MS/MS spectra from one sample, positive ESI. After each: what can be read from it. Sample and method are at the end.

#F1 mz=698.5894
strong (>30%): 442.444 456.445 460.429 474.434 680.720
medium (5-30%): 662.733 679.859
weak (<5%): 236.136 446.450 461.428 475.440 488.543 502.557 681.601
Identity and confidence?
Composition C41H80NO7+; not identified further. This scan alone may not settle the call. RT 20.7 min.

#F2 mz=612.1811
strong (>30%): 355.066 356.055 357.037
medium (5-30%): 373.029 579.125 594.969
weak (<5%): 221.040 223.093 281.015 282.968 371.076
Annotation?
Reads as siloxane background ion. Estimated probability 0.95. RT 20.8 min.

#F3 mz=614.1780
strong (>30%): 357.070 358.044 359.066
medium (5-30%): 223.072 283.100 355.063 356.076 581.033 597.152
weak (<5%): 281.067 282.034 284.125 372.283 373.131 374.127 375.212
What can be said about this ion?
Formula candidates: C29H32N3O10S+ 0.29. RT 21.0 min.

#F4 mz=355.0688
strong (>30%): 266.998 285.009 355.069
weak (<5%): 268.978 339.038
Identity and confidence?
Reads as siloxane background ion. Estimated probability 0.95. RT 21.0 min.

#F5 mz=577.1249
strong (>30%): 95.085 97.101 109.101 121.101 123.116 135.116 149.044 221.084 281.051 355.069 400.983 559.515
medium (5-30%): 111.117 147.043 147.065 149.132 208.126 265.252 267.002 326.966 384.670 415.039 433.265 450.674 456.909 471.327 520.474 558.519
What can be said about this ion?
Small ions: 149.132 C11H17+, 135.116 C10H15+, 123.116 C9H15+, 121.101 C9H13+, 111.117 C8H15+, 109.101 C8H13+, 97.101 C7H13+, 95.085 C7H11+. RT 21.0 min.

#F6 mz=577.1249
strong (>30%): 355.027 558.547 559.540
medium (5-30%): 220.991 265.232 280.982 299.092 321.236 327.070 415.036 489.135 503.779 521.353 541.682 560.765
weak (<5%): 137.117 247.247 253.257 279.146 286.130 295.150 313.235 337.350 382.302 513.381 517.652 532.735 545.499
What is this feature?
Reads as siloxane background ion. This scan alone may not settle the call. Estimated probability 0.93. RT 21.0 min.

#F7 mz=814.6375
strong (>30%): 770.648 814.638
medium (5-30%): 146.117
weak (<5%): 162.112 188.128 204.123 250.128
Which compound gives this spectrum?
Losses from the precursor: CO2 to 770.648. Small ions: 146.117 C7H16NO2+. RT 21.0 min.

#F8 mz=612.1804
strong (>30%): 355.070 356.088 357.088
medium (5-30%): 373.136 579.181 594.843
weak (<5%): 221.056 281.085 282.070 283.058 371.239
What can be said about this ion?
Reads as siloxane background ion. This scan alone may not settle the call. Estimated probability 0.93. RT 21.1 min.

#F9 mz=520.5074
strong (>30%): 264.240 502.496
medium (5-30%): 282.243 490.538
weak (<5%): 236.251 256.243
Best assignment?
Ion formula probably C34H66NO2+. This scan alone may not settle the call. Some main peaks are unassigned, so the spectrum may be mixed. RT 21.2 min.

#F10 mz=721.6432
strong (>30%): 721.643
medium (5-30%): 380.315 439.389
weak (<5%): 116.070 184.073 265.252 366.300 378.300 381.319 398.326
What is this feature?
Formula candidates: C44H85N2O5+ 0.54. Under C44H85N2O5+: peaks explained: 439.389 C26H51N2O3+, 398.326 C23H44NO4+, 380.315 C23H42NO3+, 265.252 C18H33O+, 116.070 C5H10NO2+. RT 21.3 min.

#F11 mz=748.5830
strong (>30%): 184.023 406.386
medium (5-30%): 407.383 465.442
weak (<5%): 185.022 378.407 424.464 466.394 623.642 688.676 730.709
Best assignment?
[M+H]+ of PC 33:0, C41H82NO8P. This scan alone may not settle the call. Estimated probability 0.92. RT 21.3 min.
Peaks: 184.023 C7H6NO5+

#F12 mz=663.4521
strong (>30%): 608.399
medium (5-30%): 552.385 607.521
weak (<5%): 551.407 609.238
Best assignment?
[M+H]+ of C42H63O4P; best candidate, uncertain: Tris(2,4-di-tert-butylphenyl)phosphate, CC(C)(C)c1ccc(OP(=O)(Oc2ccc(C(C)(C)C)cc2C(C)(C)C)Oc2ccc(C(C)(C)C)cc2C(C)(C)C)c(C(C)(C)C)c1. This scan alone may not settle the call. Estimated probability 0.55. RT 21.3 min.
Peaks: 608.399 C38H57O4P+•
Chance of each structure for C42H63O4P [M+H]+: 55% Tris(2,4-di-tert-butylphenyl)phosphate, CC(C)(C)c1ccc(OP(=O)(Oc2ccc(C(C)(C)C)cc2C(C)(C)C)Oc2ccc(C(C)(C)C)cc2C(C)(C)C)c(C(C)(C)C)c1 | 45% other

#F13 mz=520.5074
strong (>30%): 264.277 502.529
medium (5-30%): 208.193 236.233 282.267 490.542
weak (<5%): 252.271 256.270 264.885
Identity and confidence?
Composition C34H66NO2+; not identified further. This scan alone may not settle the call. Some main peaks are unassigned, so the spectrum may be mixed. RT 21.4 min.

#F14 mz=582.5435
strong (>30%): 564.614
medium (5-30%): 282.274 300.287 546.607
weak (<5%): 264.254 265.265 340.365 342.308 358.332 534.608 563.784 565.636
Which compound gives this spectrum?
Composition C36H72NO4+; not identified further. This scan alone may not settle the call. Some main peaks are unassigned, so the spectrum may be mixed. RT 21.4 min.

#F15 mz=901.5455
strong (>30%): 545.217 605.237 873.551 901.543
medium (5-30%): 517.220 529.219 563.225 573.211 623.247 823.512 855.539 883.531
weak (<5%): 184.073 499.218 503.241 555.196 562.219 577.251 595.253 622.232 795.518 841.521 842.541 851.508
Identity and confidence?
Ion formula probably C55H73N4O7+. Estimated probability 0.64. RT 21.4 min.
Peaks: 901.543 C55H73N4O7+ (precursor) | 883.531 C55H71N4O6+ loss of H2O | 873.551 C54H73N4O6+ loss of CO | 855.539 C54H71N4O5+ loss of CH2O2 | 851.508 C54H67N4O5+ loss of CH6O2 | 823.512 C53H67N4O4+ loss of C2H6O3 | 623.247 C35H35N4O7+ | 605.237 C35H33N4O6+ | 573.211 C34H29N4O5+ | 563.225 C33H31N4O5+ | 562.219 C35H32NO6+ | 545.217 C33H29N4O4+
Chance of each structure for C55H72N4O7 [M+H]+: 43% C=Cc1c(C)c2cc3nc(c4c5[nH]c(cc6nc(cc1[nH]2)C(C=O)=C6CC)c(C)c5C(=O)C4(O)C(=O)OC)C(CCC(=O)OCC=C(C)CCCC(C)CCCC(C)CCCC(C)C)C3C | 57% other

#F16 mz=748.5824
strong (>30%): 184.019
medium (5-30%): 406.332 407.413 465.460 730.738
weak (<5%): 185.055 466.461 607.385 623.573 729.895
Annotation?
Composition C41H83NO8P+; not identified further. This scan alone may not settle the call. RT 21.4 min.

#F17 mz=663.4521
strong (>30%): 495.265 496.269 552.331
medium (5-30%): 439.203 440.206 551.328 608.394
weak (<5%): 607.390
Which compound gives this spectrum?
Composition C42H64O4P+; not identified further. RT 21.4 min.

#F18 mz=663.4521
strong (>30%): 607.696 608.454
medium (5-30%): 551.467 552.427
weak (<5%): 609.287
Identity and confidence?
Composition C42H64O4P+; not identified further. This scan alone may not settle the call. Some main peaks are unassigned, so the spectrum may be mixed. RT 21.4 min.

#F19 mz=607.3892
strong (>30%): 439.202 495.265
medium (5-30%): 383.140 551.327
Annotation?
Ion C38H56O4P+, likely [M+H]+ of C38H55O4P; structure open. Likely class: Organic phosphoric acids and derivatives. Estimated probability 0.88. RT 21.5 min.
Peaks: 551.327 C34H48O4P+ loss of C4H8 | 495.265 C30H40O4P+ | 439.202 C26H32O4P+ | 383.140 C22H24O4P+
Chance of each structure for C38H55O4P [M+H]+: 16% CC(C)(C)c1ccc(OP(=O)(Oc2ccc(C(C)(C)C)cc2C(C)(C)C)Oc2ccc(C(C)(C)C)cc2C(C)(C)C)cc1 (in silico) | 4% (2-tert-butylphenyl) bis(2,4-ditert-butylphenyl) phosphate, CC(C)(C)c1ccc(OP(=O)(Oc2ccccc2C(C)(C)C)Oc2ccc(C(C)(C)C)cc2C(C)(C)C)c(C(C)(C)C)c1 | 80% other

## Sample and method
Source given for the study: soil microbial community
MS platform: LTQ Orbitrap Velos Pro
Method: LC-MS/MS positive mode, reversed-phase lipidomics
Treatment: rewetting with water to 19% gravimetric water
Material: arid grassland soil
Time: 10 min after wet-up
Title: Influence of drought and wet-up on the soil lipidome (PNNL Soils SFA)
Keywords: soil lipidomics, drought, wet-up
